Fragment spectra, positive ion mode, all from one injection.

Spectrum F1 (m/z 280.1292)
56.050: 1081 [C3H6N+]
70.065: 3879 [C4H8N+]
72.081: 3720 [C4H10N+]
84.044: 1688 [C4H6NO+]
84.081: 3776 [C5H10N+]
86.096: 6376 [C5H12N+]
104.053: 1044
110.071: 1434 [C5H8N3+]
120.081: 9999 [C8H10N+]
129.102: 2832 [C6H13N2O+]
133.061: 2636 [C4H9N2O3+]
136.062: 3855
150.058: 876
167.082: 938 [C8H11N2O2+]
Call: Tentatively Phe-Asn, NC(=O)CC(NC(=O)C(N)Cc1ccccc1)C(=O)O or a related isomer (C13H17N3O4, [M+H]+). It comes off at 25 s.
Possible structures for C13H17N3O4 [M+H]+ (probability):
- Phe-Asn, NC(=O)CC(NC(=O)C(N)Cc1ccccc1)C(=O)O (0.56)
- something else (0.44)

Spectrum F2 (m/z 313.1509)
70.065: 9999 [C4H8N+]
72.081: 2468 [C4H10N+]
74.060: 2622 [C3H8NO+]
84.044: 4353 [C4H6NO+]
84.081: 6083 [C5H10N+]
86.096: 5732 [C5H12N+]
97.028: 1900 [C5H5O2+]
106.050: 1793 [C3H8NO3+]
110.071: 2614 [C5H8N3+]
116.071: 1415 [C5H10NO2+]
129.102: 4311 [C6H13N2O+]
152.057: 5248
209.092: 1284 [C10H13N2O3+]
213.124: 2649 [C10H17N2O3+]
Call: Best ion formula, uncertain: C13H21N4O5+. The call may need more than this one scan. It comes off at 26 s.

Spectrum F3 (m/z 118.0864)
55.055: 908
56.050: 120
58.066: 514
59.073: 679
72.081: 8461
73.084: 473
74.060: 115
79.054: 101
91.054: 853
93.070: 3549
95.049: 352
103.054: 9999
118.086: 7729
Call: Composition C5H12NO2+; not identified further. It comes off at 29 s.

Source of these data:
Organism or sample type: Paraprevotella clara
Mass spectrometer: Q Exactive
Preparation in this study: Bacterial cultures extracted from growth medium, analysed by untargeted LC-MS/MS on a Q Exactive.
Treatment: no bile acids (control)
Strain: G000436895 | Paraprevotella clara DSM 19731
Time: 72 h
Material: bacterial culture
Study: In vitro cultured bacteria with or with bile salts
